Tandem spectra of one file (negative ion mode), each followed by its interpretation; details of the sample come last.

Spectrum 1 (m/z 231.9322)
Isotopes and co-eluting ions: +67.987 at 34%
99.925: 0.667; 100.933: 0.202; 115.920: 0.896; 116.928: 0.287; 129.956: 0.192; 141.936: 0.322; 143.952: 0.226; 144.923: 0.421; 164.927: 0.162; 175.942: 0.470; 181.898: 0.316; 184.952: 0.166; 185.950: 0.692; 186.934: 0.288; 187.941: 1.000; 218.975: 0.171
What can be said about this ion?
Reads as inorganic or metal-containing ion. Estimated probability 0.80. RT 436 s. Collision energy 25.

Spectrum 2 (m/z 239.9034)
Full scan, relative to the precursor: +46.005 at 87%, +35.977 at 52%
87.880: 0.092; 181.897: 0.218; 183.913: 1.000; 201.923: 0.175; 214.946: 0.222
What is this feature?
Reads as inorganic or metal-containing ion. Estimated probability 0.80. RT 442 s. Collision energy 25.

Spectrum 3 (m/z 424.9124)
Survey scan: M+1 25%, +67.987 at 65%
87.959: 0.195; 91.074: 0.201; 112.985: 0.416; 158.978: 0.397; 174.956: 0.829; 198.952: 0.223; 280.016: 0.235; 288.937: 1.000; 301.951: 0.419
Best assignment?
Reads as inorganic or metal-containing ion. Estimated probability 0.80. RT 443 s. Collision energy 25.

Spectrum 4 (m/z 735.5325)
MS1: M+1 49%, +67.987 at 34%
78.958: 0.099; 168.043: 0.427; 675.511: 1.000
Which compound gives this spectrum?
Ion C38H76N2O9P-, likely [M+HCOO]- of C37H75N2O7P; structure open. Estimated probability 0.72. RT 442 s. Collision energy 25.
Peak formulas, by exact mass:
  675.511 C36H72N2O7P- (C2H4O2 lost)
  168.043 C4H11NO4P-

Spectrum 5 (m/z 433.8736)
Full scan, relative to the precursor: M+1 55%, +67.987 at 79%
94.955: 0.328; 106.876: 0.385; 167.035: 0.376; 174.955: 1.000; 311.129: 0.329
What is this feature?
Reads as inorganic or metal-containing ion. Estimated probability 0.65. RT 440 s. Collision energy 25.

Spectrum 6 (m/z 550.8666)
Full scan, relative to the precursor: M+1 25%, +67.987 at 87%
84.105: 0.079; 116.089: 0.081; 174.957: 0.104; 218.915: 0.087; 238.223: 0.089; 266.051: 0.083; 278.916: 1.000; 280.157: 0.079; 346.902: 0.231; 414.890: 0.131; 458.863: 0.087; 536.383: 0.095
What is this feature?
Reads as inorganic or metal-containing ion. Estimated probability 0.80. RT 439 s. Collision energy 25.

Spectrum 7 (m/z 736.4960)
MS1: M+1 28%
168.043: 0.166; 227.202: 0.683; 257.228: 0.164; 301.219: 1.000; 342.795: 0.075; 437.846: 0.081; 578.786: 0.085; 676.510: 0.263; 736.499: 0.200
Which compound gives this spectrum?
Tentatively CCC=CCC=CCC=CCC=CCC=CCCCC(=O)OC(COC(=O)CCCCCCCCCCCCC)COP(=O)(O)OCCN(C)C or a related isomer (C41H72NO8P, [M-H]-). Class: Glycerophospholipids. Estimated probability 0.53. RT 438 s. Collision energy 25.
Structure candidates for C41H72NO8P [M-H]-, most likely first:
  CCC=CCC=CCC=CCC=CCC=CCCCC(=O)OCC(COP(=O)(O)OCCN(C)C)OC(=O)CCCCCCCCCCCCC (0.26)
  CCC=CCC=CCC=CCC=CCC=CCCCC(=O)OC(COC(=O)CCCCCCCCCCCCC)COP(=O)(O)OCCN(C)C (0.15)
  CCC=CCC=CCC=CCC=CCCCCC(=O)OC(COC(=O)CCCCCCCC=CCCCCCC)COP(=O)(O)OCCN(C)C (0.04)
  CCC=CCC=CCC=CCC=CCCCCC(=O)OCC(COP(=O)(O)OCCN(C)C)OC(=O)CCCCCCCC=CCCCCCC (0.04)
  something else (0.51)
Peak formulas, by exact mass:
  736.499 precursor
  301.219 C20H29O2-
  257.228 C19H29-
  227.202 C14H27O2-
  168.043 C4H11NO4P-

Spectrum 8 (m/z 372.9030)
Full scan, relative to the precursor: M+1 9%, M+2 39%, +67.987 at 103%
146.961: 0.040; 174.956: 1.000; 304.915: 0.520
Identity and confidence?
Reads as inorganic or metal-containing ion. Estimated probability 0.80. RT 439 s. Collision energy 25.

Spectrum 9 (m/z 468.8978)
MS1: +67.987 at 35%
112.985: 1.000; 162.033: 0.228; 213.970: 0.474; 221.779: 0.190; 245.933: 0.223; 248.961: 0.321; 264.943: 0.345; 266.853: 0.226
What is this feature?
Reads as inorganic or metal-containing ion. Estimated probability 0.65. RT 439 s. Collision energy 25.

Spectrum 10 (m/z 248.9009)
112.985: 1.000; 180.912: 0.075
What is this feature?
Reads as inorganic or metal-containing ion. Estimated probability 0.80. The spectrum may be mixed. RT 441 s. Collision energy 25.

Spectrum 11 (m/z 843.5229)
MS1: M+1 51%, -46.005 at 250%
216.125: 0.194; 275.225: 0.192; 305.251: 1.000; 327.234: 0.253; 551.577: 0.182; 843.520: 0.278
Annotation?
Ion formula C48H76O10P-; adduct and structure open. This scan alone may not settle the call. RT 438 s. Collision energy 25.

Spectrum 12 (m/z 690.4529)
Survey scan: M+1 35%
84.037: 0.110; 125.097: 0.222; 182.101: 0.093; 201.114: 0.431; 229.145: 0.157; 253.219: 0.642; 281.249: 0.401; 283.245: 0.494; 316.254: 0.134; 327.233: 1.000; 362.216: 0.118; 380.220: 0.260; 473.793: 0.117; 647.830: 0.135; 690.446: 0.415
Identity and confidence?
Probably PE O-34:7, C39H66NO7P, as [M-H]-. Estimated probability 0.80. RT 442 s. Collision energy 25.
Peak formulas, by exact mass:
  690.446 precursor
  327.233 C22H31O2-
  281.249 C18H33O2-
  229.145 C12H21O4-
  201.114 C10H17O4-

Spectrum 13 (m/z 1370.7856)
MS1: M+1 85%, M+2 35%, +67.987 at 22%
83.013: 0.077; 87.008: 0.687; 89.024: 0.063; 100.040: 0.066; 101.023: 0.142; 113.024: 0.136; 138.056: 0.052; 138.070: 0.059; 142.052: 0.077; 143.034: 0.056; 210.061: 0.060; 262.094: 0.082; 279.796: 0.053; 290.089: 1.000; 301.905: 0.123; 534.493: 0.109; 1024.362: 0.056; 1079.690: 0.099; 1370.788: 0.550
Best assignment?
Tentative composition C65H116N3O27-. Estimated probability 0.66. RT 438 s. Collision energy 25.
Structure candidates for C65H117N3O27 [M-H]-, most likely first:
  GM2 t18:0/16:1, CCCCCCC=CCCCCCCCC(=O)NC(COC1OC(CO)C(OC2OC(CO)C(OC3OC(CO)C(O)C(O)C3NC(C)=O)C(OC3(C(=O)O)CC(O)C(NC(C)=O)C(C(O)C(O)CO)O3)C2O)C(O)C1O)C(O)C(O)CCCCCCCCCCCCCC (0.29)
  something else (0.71)
Peak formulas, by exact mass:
  1370.788 precursor
  290.089 C11H16NO8-
  262.094 C10H16NO7-
  142.052 C6H8NO3-
  138.056 C7H8NO2-
  113.024 C5H5O3-
  89.024 C3H5O3-

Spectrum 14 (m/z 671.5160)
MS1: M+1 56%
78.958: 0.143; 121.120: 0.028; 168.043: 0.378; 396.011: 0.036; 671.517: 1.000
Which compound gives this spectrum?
Ion C37H72N2O6P-, likely [M-H]- of C37H73N2O6P; structure open. Class: Sphingolipids. Estimated probability 0.81. RT 440 s. Collision energy 25.
Peak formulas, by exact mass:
  671.517 precursor
  168.043 C4H11NO4P-

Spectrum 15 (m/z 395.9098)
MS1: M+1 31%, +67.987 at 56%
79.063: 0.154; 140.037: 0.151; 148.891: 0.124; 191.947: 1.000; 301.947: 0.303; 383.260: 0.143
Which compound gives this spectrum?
Reads as inorganic or metal-containing ion. Estimated probability 0.65. RT 443 s. Collision energy 25.

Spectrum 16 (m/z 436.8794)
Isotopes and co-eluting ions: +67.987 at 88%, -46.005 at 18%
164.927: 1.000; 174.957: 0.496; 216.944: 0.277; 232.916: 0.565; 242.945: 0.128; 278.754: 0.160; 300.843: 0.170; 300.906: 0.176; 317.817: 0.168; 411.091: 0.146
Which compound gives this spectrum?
Reads as inorganic or metal-containing ion. Estimated probability 0.80. RT 437 s. Collision energy 25.

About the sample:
Organism: Homo sapiens
Mass spectrometer: ABI Sciex 6600 TripleTOF
Preparation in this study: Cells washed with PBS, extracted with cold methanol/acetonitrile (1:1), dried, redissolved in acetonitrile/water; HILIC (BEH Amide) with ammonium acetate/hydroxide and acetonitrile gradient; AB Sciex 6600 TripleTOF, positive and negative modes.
Sample: genotype: circLARP2 knockout; material: Cultured cells; strain: PLC/PRF/5 (PLC) hepatocellular carcinoma cell line; chromatography: HILIC; ACQUITY UPLC BEH Amide (100 x 2.1mm,1.7um)
Title: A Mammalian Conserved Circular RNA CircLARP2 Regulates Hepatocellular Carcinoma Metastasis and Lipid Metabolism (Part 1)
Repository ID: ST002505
